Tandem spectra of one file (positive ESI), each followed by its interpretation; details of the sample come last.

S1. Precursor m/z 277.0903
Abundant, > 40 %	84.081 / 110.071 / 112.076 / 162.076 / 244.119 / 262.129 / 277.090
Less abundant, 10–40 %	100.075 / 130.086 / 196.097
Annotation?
Fragments with one fitting formula: 112.076 C6H10NO+, 84.081 C5H10N+. Possible markers: 84.081 (lysine or pipecolate immonium). Elutes at 0.3 min.

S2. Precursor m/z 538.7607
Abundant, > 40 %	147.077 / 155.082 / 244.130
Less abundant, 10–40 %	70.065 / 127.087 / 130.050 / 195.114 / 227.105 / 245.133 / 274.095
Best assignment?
Fragments with one fitting formula: 130.050 C5H8NO3+, 70.065 C4H8N+. Possible markers: 70.065 (proline immonium). Elutes at 1.7 min.

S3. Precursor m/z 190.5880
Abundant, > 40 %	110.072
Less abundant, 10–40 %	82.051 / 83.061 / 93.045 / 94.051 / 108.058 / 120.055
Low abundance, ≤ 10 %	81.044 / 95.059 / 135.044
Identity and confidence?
Not annotated. Elutes at 0.2 min.

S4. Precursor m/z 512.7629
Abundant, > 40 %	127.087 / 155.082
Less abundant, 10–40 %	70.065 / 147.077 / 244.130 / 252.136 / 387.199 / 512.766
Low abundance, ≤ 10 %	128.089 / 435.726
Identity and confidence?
Fragments with one fitting formula: 127.087 C6H11N2O+, 70.065 C4H8N+. Possible markers: 70.065 (proline immonium). Elutes at 1.3 min.

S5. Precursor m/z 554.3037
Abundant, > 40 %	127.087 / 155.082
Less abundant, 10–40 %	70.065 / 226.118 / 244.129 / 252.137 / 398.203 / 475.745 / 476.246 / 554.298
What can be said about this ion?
Fragments with one fitting formula: 70.065 C4H8N+. Possible markers: 70.065 (proline immonium). Elutes at 1.1 min.

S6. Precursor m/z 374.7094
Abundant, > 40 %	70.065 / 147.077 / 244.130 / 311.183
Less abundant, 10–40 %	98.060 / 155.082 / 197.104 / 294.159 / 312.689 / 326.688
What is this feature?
Fragments with one fitting formula: 98.060 C5H8NO+, 70.065 C4H8N+. Possible markers: 70.065 (proline immonium). Elutes at 0.9 min.

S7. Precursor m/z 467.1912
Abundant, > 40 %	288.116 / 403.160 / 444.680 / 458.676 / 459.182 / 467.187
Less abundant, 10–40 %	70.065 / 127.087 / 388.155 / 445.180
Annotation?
Fragments with one fitting formula: 70.065 C4H8N+. Possible markers: 70.065 (proline immonium). Elutes at 1.1 min.

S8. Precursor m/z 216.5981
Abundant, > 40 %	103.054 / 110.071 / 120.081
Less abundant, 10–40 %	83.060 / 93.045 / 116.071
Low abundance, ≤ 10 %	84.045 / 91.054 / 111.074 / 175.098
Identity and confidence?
Unknown. Elutes at 0.7 min.

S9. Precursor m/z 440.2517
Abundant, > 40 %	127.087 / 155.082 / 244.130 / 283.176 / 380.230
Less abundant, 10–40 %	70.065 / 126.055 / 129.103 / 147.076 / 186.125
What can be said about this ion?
Precursor loses C2H4O2 to 380.230. Fragments with one fitting formula: 147.076 C5H11N2O3+, 129.103 C6H13N2O+, 70.065 C4H8N+. Possible markers: 70.065 (proline immonium). Elutes at 2.2 min.

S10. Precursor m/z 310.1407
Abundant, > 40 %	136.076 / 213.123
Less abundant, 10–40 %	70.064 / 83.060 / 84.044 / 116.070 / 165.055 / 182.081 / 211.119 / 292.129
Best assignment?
Tentatively Gln-Tyr, NC(=O)CCC(N)C(=O)NC(Cc1ccc(O)cc1)C(=O)O or a related isomer (C14H19N3O5, [M+H]+). Class: Carboxylic acids and derivatives. Elutes at 0.6 min.
Ranked candidates for C14H19N3O5 [M+H]+: Gln-Tyr, NC(=O)CCC(N)C(=O)NC(Cc1ccc(O)cc1)C(=O)O (0.62); something else (0.38)
Peak assignments: m/z 70.064 C4H8N+; m/z 83.060 C4H7N2+; m/z 84.044 C4H6NO+; m/z 116.070 C5H10NO2+; m/z 136.076 C8H10NO+; m/z 165.055 C9H9O3+; m/z 182.081 C9H12NO3+; m/z 211.119 C11H17NO3+•; m/z 213.123 C10H17N2O3+ (C4H3NO2 lost); m/z 292.129 C14H18N3O4+ (H2O lost)

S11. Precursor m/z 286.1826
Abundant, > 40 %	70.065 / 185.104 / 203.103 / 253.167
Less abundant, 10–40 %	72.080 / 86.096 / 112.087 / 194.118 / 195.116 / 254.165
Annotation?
Fragments with one fitting formula: 86.096 C5H12N+, 72.080 C4H10N+, 70.065 C4H8N+. Possible markers: 86.096 (leucine or isoleucine immonium), 70.065 (proline immonium). Elutes at 1.2 min.

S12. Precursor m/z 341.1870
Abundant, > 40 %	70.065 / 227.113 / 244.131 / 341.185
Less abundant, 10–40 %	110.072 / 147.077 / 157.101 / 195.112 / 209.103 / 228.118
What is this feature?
Fragments with one fitting formula: 157.101 C12H13+, 70.065 C4H8N+. Possible markers: 70.065 (proline immonium). Elutes at 0.5 min.

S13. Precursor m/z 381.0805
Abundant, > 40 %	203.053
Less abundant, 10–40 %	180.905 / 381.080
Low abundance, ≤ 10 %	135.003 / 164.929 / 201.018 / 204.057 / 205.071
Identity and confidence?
Reads as inorganic or metal-containing ion. This scan alone may not settle the call. Elutes at 0.3 min.

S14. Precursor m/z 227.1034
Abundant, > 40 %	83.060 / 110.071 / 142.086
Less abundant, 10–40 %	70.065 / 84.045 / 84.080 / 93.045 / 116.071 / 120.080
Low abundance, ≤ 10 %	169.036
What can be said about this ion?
Likely formula C10H14N2O4 ([M+H]+, ion C10H15N2O4+). Elutes at 0.3 min.
Peak assignments: m/z 70.065 C4H8N+; m/z 83.060 C4H7N2+; m/z 84.045 C4H6NO+; m/z 84.080 C5H10N+; m/z 93.045 C5H5N2+; m/z 116.071 C5H10NO2+; m/z 120.080 C8H10N+; m/z 142.086 C7H12NO2+ (C3H3NO2 lost)

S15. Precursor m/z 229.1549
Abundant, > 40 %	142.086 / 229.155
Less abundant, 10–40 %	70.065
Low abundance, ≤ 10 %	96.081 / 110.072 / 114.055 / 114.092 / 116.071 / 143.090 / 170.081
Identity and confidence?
Tentatively Tmap, CC(C(=O)N1CCCC1C(=O)[O-])[N+](C)(C)C (C11H21N2O3, [M]+). Elutes at 0.5 min.
Ranked candidates: Tmap, CC(C(=O)N1CCCC1C(=O)[O-])[N+](C)(C)C as [M]+ (0.68); C[N+](C)(C)CCC(=O)N1CCCC1C(=O)O as [M]+ (in silico) (0.03); something else (0.29)
Peak assignments: m/z 70.065 C4H8N+; m/z 96.081 C6H10N+; m/z 114.055 C5H8NO2+; m/z 114.092 C6H12NO+; m/z 142.086 C7H12NO2+ (C4H9NO lost); m/z 170.081 C8H12NO3+ (C3H9N lost); m/z 229.155 C11H21N2O3+ (precursor)

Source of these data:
Sample origin: Homo sapiens
Instrument: maXis
Preparation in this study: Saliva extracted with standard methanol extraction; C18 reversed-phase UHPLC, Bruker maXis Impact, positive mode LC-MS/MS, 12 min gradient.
Material: saliva
Time: time point 8
Extract: methanol
Treatment: before tooth brushing
Data set: SEED - Saliva Metabolomics
